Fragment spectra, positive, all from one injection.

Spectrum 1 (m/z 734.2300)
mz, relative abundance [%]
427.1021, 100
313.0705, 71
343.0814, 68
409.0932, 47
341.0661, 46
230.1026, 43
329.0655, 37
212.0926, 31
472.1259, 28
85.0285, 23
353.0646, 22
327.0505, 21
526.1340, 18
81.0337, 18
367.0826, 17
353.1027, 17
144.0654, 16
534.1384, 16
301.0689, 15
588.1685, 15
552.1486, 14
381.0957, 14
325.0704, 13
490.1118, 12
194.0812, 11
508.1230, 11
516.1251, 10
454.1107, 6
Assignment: Tentative composition C34H40NO17+. (p = 0.57). Observed at 184 s.
Assigned peaks: m/z 81.0337 C5H5O+; m/z 85.0285 C4H5O2+; m/z 144.0654 C6H10NO3+; m/z 194.0812 C10H12NO3+; m/z 212.0926 C10H14NO4+; m/z 230.1026 C10H16NO5+; m/z 313.0705 C17H13O6+; m/z 325.0704 C18H13O6+; m/z 327.0505 C17H11O7+; m/z 329.0655 C17H13O7+; m/z 341.0661 C18H13O7+; m/z 343.0814 C18H15O7+; m/z 353.0646 C19H13O7+; m/z 353.1027 C20H17O6+; m/z 367.0826 C20H15O7+; m/z 381.0957 C21H17O7+; m/z 409.0932 C22H17O8+; m/z 427.1021 C22H19O9+; m/z 472.1259 C23H22NO10+; m/z 490.1118 C23H22O12+•; m/z 508.1230 C26H22NO10+; m/z 516.1251 C25H24O12+•; m/z 526.1340 C26H24NO11+; m/z 534.1384 C25H26O13+•; m/z 552.1486 C28H26NO11+ loss of C6H14O6

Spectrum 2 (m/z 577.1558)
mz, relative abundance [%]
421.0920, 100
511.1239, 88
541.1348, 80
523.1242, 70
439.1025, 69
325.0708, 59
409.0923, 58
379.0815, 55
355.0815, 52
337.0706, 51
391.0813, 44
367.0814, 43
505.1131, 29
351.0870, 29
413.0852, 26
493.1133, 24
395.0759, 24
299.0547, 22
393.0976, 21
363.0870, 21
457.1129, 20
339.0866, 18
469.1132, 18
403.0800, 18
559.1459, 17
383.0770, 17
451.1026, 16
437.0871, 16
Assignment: Likely formula C27H28O14 ([M+H]+, ion C27H29O14+). Likely class: Flavonoids. (p = 0.85). Observed at 185 s.
Assigned peaks: m/z 299.0547 C16H11O6+; m/z 325.0708 C18H13O6+; m/z 337.0706 C19H13O6+; m/z 339.0866 C19H15O6+; m/z 351.0870 C20H15O6+; m/z 355.0815 C19H15O7+; m/z 363.0870 C21H15O6+; m/z 367.0814 C20H15O7+; m/z 379.0815 C21H15O7+ loss of C6H14O7; m/z 383.0770 C20H15O8+ loss of C7H14O6; m/z 393.0976 C22H17O7+ loss of C5H12O7; m/z 395.0759 C21H15O8+ loss of C6H14O6; m/z 409.0923 C22H17O8+ loss of C5H12O6; m/z 413.0852 C21H17O9+ loss of C6H12O5; m/z 439.1025 C23H19O9+ loss of C4H10O5; m/z 451.1026 C24H19O9+ loss of C3H10O5; m/z 457.1129 C23H21O10+ loss of C4H8O4; m/z 469.1132 C24H21O10+ loss of C3H8O4; m/z 493.1133 C26H21O10+ loss of CH8O4; m/z 505.1131 C27H21O10+ loss of H8O4; m/z 511.1239 C26H23O11+ loss of CH6O3; m/z 523.1242 C27H23O11+ loss of 3 H2O; m/z 541.1348 C27H25O12+ loss of 2 H2O; m/z 559.1459 C27H27O13+ loss of H2O

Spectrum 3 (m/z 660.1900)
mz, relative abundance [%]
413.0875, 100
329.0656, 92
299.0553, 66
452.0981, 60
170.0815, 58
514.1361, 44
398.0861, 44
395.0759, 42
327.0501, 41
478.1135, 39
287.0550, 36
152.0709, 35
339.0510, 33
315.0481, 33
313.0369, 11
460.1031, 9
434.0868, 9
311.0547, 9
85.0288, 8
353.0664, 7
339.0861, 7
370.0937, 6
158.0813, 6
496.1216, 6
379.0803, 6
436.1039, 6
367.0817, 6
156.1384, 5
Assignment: Tentative composition C31H34NO15+. This ion alone may not settle the call. (p = 0.61). Observed at 186 s.
Assigned peaks: m/z 85.0288 C4H5O2+; m/z 152.0709 C8H10NO2+; m/z 156.1384 C9H18NO+; m/z 158.0813 C7H12NO3+; m/z 170.0815 C8H12NO3+; m/z 287.0550 C15H11O6+; m/z 299.0553 C16H11O6+; m/z 311.0547 C17H11O6+; m/z 327.0501 C17H11O7+; m/z 329.0656 C17H13O7+; m/z 339.0510 C18H11O7+; m/z 339.0861 C19H15O6+; m/z 353.0664 C19H13O7+; m/z 367.0817 C20H15O7+; m/z 370.0937 C19H16NO7+; m/z 379.0803 C21H15O7+; m/z 395.0759 C21H15O8+; m/z 398.0861 C20H16NO8+; m/z 413.0875 C21H17O9+; m/z 434.0868 C23H16NO8+; m/z 436.1039 C23H18NO8+; m/z 452.0981 C23H18NO9+; m/z 478.1135 C25H20NO9+ loss of C6H14O6; m/z 514.1361 C25H24NO11+ loss of C6H10O4

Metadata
Organism: Zea mays
Acquired on: Q-Exactive
Study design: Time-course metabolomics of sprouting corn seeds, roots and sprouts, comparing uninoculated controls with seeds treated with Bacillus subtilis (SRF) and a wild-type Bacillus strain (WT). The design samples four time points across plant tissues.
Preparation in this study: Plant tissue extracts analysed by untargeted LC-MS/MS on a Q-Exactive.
Treatment: uninoculated control
Material: sprout
Time: time point T4
Study: Corn Time Laps II
Keywords: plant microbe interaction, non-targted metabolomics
